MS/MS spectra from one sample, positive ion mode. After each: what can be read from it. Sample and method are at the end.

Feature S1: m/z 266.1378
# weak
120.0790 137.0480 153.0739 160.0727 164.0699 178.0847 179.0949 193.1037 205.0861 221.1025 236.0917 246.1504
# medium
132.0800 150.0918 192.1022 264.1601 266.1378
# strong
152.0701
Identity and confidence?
By mass alone: 132.0800 C9H10N+. Formula candidates: C14H20NO4+ (60% of fragment height). RT 172 s.

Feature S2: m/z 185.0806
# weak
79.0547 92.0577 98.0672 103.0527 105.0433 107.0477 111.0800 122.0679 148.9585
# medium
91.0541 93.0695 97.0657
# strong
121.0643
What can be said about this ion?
Ion C9H13O4+, likely [M+H]+ of C9H12O4; structure open. RT 144 s.
Assigned peaks: 91.0541: C7H7+ (C2H6O4 lost); 93.0695: C7H9+ (C2H4O4 lost); 103.0527: C8H7+ (CH6O4 lost); 107.0477: C7H7O+ (C2H6O3 lost); 121.0643: C8H9O+ (CH2O2 + H2O lost)

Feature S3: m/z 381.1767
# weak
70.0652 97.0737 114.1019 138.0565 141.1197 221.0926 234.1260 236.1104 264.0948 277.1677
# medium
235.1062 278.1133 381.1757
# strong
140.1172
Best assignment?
By mass alone: 140.1172 C7H14N3+, 70.0652 C4H8N+. RT 130 s.

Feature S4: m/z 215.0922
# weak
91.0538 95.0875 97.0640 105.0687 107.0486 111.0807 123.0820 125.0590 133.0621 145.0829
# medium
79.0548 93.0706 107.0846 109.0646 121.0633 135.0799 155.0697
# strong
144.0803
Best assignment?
Tentative composition C10H15O5+. RT 91 s.
Assigned peaks: 79.0548: C6H7+ (C4H8O5 lost); 91.0538: C7H7+ (C3H8O5 lost); 97.0640: C6H9O+ (C4H6O4 lost); 105.0687: C8H9+ (C2H6O5 lost); 107.0486: C7H7O+ (C3H8O4 lost); 107.0846: C8H11+ (C2H4O5 lost); 109.0646: C7H9O+ (C3H6O4 lost); 111.0807: C7H11O+ (C3H4O4 lost); 121.0633: C8H9O+ (C2H6O4 lost); 125.0590: C7H9O2+ (C3H6O3 lost); 135.0799: C9H11O+ (CH4O4 lost); 155.0697: C8H11O3+ (C2H4O2 lost)

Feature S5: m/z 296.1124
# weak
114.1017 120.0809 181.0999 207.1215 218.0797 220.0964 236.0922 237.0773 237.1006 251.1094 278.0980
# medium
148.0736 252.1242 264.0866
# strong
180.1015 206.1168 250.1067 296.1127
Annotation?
Tentative composition C14H18NO6+. RT 65 s.
Assigned peaks: 120.0809: C8H10N+ (C6H8O6 lost); 180.1015: C10H14NO2+ (C4H4O4 lost); 206.1168: C12H16NO2+ (C2H2O4 lost); 218.0797: C12H12NO3+ (C2H6O3 lost); 220.0964: C12H14NO3+ (C2H4O3 lost); 236.0922: C12H14NO4+ (C2H4O2 lost); 250.1067: C13H16NO4+ (CH2O2 lost); 264.0866: C13H14NO5+ (CH4O lost); 296.1127: C14H18NO6+ precursor

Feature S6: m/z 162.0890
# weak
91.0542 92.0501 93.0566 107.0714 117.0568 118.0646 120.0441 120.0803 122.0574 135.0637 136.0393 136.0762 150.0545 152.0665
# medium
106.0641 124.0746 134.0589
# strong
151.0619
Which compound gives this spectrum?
By mass alone: 118.0646 C8H8N+, 106.0641 C7H8N+. RT 26 s.

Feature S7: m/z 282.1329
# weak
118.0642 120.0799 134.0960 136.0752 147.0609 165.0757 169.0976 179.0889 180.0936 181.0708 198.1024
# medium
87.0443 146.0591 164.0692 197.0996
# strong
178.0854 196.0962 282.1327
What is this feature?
Tentatively Sanfetrinem, COC1CCCC2C1=C(C(=O)O)N1C(=O)C(C(C)O)C21 (C14H19NO5, [M+H]+). RT 39 s.
Possible structures for C14H19NO5 [M+H]+ (probability): Sanfetrinem, COC1CCCC2C1=C(C(=O)O)N1C(=O)C(C(C)O)C21 50%; COC1CCC2C(=C(C(=O)O)N3C(=O)C(C(C)O)C23)C1 8%; something else 42%
Assigned peaks: 87.0443: C4H7O2+ (C10H13NO3 lost); 118.0642: C8H8N+ (C6H12O5 lost); 136.0752: C8H10NO+ (C6H10O4 lost); 146.0591: C9H8NO+ (C5H12O4 lost); 178.0854: C10H12NO2+ (C4H8O3 lost); 196.0962: C10H14NO3+ (C4H6O2 lost); 282.1327: C14H20NO5+ precursor

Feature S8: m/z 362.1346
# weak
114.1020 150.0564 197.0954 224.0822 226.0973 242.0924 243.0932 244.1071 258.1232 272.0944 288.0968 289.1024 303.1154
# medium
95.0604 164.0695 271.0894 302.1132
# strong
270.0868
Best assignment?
Ion C17H20N3O6+, likely [M+H]+ of C17H19N3O6; structure open. RT 64 s.
Possible structures for C17H19N3O6 [M+H]+ (probability): CON=C(C)c1cccc(Oc2nc(OC)cc(OC)n2)c1C(=O)OC 18%; COC(=O)CC1(C(=O)OC)NC(c2cccnc2)C2C(=O)N(C)C(=O)C21 3%; something else 79%
Assigned peaks: 95.0604: C5H7N2+; 258.1232: C14H16N3O2+ (C3H4O4 lost); 270.0868: C14H12N3O3+ (C3H8O3 lost); 288.0968: C14H14N3O4+ (C3H6O2 lost); 302.1132: C15H16N3O4+ (C2H4O2 lost)

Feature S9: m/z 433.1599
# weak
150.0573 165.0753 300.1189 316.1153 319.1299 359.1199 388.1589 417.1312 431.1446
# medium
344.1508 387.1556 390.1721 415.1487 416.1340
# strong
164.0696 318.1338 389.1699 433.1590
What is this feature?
Neutral losses: H2O to 415.1487, CO2 to 389.1699. RT 80 s.

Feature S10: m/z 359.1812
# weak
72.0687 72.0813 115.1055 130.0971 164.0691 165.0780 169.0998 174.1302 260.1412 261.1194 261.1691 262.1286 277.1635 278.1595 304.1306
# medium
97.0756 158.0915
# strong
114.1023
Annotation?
By mass alone: 97.0756 C5H9N2+, 72.0813 C4H10N+. RT 38 s.

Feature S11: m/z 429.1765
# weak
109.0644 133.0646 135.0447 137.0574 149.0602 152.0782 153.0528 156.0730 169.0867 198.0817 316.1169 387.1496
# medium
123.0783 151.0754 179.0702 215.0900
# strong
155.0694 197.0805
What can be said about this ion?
Tentative composition C20H29O10+. RT 69 s.
Assigned peaks: 109.0644: C7H9O+; 133.0646: C9H9O+; 151.0754: C9H11O2+; 153.0528: C8H9O3+; 155.0694: C8H11O3+; 179.0702: C10H11O3+; 197.0805: C10H13O4+; 215.0900: C10H15O5+

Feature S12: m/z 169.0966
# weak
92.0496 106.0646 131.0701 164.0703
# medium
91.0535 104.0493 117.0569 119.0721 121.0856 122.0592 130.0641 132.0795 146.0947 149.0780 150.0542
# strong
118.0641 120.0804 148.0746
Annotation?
Tentative composition C8H13N2O2+. RT 37 s.

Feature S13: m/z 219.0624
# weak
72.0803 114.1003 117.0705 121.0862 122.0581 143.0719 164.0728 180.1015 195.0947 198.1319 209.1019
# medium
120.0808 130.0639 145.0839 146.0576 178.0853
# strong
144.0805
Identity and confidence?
By mass alone: 72.0803 C4H10N+. RT 96 s.

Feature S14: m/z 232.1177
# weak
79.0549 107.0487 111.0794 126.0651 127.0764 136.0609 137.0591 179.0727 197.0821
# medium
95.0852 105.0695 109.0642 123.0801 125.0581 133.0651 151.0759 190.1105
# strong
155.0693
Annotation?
Ion C10H18NO5+, likely [M+NH4]+ of C10H14O5; structure open. RT 69 s.
Assigned peaks: 79.0549: C6H7+ (C4H11NO5 lost); 95.0852: C7H11+ (C3H7NO5 lost); 105.0695: C8H9+ (C2H9NO5 lost); 107.0487: C7H7O+ (C3H11NO4 lost); 109.0642: C7H9O+ (C3H9NO4 lost); 111.0794: C7H11O+ (C3H7NO4 lost); 123.0801: C8H11O+ (C2H7NO4 lost); 125.0581: C7H9O2+ (C3H9NO3 lost); 133.0651: C9H9O+ (CH9NO4 lost); 155.0693: C8H11O3+ (C2H7NO2 lost)

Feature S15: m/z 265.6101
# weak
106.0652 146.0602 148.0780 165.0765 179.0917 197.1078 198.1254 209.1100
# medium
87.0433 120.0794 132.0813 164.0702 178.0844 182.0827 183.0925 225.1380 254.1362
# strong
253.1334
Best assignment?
Unknown. RT 45 s.

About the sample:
Source given for the study: food metagenome
MS platform: maXis
Food source: plant
Extract: ethanol-water (19:1)
Material: tomato cherry tomato sauce
Method: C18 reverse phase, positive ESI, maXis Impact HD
Dataset: GFOP - Food - Italy - Italy plate2
Repository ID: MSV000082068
